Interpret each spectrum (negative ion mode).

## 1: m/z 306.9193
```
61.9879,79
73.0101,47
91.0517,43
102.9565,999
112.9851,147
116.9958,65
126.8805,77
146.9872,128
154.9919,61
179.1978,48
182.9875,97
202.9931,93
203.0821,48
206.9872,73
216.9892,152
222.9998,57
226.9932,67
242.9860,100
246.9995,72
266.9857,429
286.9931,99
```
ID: Likely salt cluster ion: C4H4O8ClNa4-. The spectrum may be mixed. tR 8.9 min. Energy setting: 35.

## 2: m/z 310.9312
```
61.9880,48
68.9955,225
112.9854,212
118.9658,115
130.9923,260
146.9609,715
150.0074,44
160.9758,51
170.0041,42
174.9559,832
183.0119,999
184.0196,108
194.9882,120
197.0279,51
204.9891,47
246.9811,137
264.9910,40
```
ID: Likely inorganic or metal-containing ion. A better scan would help confirm this. The spectrum may be mixed. tR 8.9 min. Energy setting: 35.

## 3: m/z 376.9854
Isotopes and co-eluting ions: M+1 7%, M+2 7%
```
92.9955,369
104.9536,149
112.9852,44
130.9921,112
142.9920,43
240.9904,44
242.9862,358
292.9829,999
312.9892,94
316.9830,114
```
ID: Likely inorganic or metal-containing ion. tR 9.1 min. Energy setting: 35.

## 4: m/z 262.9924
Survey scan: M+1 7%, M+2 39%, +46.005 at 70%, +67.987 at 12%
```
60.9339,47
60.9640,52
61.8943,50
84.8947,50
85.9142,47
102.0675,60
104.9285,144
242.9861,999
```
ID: Likely inorganic or metal-containing ion. tR 9.1 min. Energy setting: 35.

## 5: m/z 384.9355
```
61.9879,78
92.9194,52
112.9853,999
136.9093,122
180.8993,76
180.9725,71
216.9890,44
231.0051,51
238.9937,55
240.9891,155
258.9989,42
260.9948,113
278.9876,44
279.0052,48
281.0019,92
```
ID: Likely inorganic or metal-containing ion. A better scan would help confirm this. The spectrum may be mixed. tR 9.1 min. Energy setting: 35.

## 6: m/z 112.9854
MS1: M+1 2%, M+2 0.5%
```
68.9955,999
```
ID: Likely Trifluoroacetic acid, O=C(O)C(F)(F)F (C2HF3O2, [M-H]-). Likely class: Carboxylic acids and derivatives. tR 9.1 min. Energy setting: 35.
Peak assignments: 68.9955 = CF3- loss of CO2
Structure candidates for C2HF3O2 [M-H]-, most likely first: Trifluoroacetic acid, O=C(O)C(F)(F)F (0.81); other (0.19)

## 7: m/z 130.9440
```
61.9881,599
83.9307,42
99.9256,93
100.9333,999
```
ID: Likely inorganic or metal-containing ion. tR 9.1 min. Energy setting: 35.

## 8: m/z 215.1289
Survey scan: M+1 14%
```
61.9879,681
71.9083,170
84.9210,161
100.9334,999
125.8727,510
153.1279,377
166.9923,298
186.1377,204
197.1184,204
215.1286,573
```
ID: The ion is C11H19O4-. Some main peaks are unassigned, so the spectrum may be mixed. tR 9.1 min. Energy setting: 35.

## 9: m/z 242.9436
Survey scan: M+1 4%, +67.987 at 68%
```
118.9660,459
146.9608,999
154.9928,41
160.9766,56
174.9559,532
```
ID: Likely inorganic or metal-containing ion. tR 9.2 min. Energy setting: 35.

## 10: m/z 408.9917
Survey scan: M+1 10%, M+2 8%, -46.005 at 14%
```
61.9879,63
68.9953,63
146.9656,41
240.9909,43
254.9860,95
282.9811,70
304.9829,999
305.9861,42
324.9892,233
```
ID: Likely inorganic or metal-containing ion. tR 9.2 min. Energy setting: 35.

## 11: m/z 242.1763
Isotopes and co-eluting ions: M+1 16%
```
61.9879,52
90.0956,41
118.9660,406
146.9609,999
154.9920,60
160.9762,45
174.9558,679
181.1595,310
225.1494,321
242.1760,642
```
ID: Likely formula C13H25NO3 ([M-H]-, ion C13H24NO3-). Some main peaks are unassigned, so the spectrum may be mixed. tR 9.2 min. Energy setting: 35.

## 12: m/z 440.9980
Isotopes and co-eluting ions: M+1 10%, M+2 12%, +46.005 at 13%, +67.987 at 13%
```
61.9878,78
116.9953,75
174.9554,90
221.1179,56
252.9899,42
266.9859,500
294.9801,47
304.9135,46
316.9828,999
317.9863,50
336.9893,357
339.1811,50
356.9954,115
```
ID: Likely inorganic or metal-containing ion. tR 9.2 min. Energy setting: 35.

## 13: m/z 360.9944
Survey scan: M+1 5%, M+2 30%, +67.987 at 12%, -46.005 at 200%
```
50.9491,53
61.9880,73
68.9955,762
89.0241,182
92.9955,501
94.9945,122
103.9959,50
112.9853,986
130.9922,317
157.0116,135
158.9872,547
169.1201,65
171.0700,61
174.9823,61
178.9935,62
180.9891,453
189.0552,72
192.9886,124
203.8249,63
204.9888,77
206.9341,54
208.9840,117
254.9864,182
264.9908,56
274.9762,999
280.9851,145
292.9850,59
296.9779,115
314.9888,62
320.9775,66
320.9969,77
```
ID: Losses from the precursor: CH2O2 + H2O to 296.9779. No confident formula. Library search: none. tR 9.3 min. Energy setting: 35.

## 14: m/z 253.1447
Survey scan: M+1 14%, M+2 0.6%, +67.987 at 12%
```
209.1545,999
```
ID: Likely C=C1C(=O)OC(CCCCCCCC)C1C(=O)O (C14H22O4, [M-H]-). tR 9.3 min. Energy setting: 35.
Peak assignments: 209.1545 = C13H21O2- loss of CO2
Structure candidates for C14H22O4 [M-H]-, most likely first: C=C1C(=O)OC(CCCCCCCC)C1C(=O)O (0.81); other (0.19)

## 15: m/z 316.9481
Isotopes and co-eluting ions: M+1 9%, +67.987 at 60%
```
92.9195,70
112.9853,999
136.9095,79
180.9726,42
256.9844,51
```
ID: Likely inorganic or metal-containing ion. tR 9.3 min. Energy setting: 35.

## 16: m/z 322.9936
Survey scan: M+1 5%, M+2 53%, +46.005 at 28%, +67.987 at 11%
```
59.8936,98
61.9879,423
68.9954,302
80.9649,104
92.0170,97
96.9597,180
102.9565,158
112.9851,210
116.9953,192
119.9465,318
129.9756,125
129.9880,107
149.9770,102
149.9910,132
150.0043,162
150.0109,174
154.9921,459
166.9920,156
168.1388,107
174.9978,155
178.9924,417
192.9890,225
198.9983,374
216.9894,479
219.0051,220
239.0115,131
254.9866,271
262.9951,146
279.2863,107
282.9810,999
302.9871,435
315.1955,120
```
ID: Losses from the precursor: HF to 302.9871. No confident formula. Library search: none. tR 9.3 min. Energy setting: 35.

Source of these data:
Organism or sample type: Vibrio cholerae
Mass spectrometer: Thermo Fusion Orbitrap
Method: rp neg
Strain: N16961 background
Genotype: wild type
Material: bacterial cells
This injection: sample source: Bacterial origin
Data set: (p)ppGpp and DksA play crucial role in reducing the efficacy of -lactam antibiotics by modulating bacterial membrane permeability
